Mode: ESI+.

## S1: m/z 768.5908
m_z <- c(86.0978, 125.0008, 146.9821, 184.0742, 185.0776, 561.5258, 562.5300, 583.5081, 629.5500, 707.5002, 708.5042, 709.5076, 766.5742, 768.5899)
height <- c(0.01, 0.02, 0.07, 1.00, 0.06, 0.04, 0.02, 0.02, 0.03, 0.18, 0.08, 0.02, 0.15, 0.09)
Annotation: Probably PC O-36:4, C44H82NO7P, as [M+H]+. This scan alone may not settle the call. tR 9.9 min.

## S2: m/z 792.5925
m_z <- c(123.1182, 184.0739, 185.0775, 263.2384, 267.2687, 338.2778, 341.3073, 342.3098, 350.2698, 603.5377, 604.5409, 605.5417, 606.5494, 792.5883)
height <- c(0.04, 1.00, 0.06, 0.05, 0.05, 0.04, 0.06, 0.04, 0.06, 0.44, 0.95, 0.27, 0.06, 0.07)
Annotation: C46H83NO7P+; most likely C46H82NO7P as [M+H]+. No structure assigned. tR 9.1 min.

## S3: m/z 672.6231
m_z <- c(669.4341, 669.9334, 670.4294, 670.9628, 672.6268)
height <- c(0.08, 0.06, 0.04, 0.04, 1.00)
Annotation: The ion is C42H83NNaO3+. This ion alone may not settle the call. tR 11.5 min.

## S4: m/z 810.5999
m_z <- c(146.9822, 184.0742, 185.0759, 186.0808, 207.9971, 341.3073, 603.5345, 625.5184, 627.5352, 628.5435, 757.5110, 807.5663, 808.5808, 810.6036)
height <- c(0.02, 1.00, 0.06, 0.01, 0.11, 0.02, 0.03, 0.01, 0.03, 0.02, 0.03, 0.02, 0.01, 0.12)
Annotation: C46H85NO8P+; most likely C46H84NO8P as [M+H]+. No structure assigned. Class: Glycerophospholipids. This scan alone may not settle the call. tR 9.6 min.

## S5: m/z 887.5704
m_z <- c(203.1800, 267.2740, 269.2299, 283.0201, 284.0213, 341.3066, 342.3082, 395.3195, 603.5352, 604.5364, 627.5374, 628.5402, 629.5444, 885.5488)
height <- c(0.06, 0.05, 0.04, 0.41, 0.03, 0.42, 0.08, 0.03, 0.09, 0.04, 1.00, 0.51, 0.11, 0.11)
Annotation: C45H85NaO13P+; most likely C45H85O13P as [M+Na]+. No structure assigned. Class: Glycerophospholipids. This scan alone may not settle the call. tR 9.5 min.

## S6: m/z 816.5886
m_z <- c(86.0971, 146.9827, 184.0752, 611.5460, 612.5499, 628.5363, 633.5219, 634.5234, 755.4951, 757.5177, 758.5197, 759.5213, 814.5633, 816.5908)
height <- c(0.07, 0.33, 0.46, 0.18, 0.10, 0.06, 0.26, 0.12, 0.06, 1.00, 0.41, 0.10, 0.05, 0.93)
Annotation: Ion formula probably C46H84NNaO7P+. Class: Glycerophospholipids. tR 9.5 min.

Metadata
Source given for the study: food metagenome
MS platform: maXis
Extract: ethanol-water (19:1)
Material: Hummus
Food category: food_source_plant
Method: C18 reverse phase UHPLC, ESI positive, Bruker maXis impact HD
Setting: solid material, frozen
Dataset: GFOP - Food - Beverage - Data set 1
MassIVE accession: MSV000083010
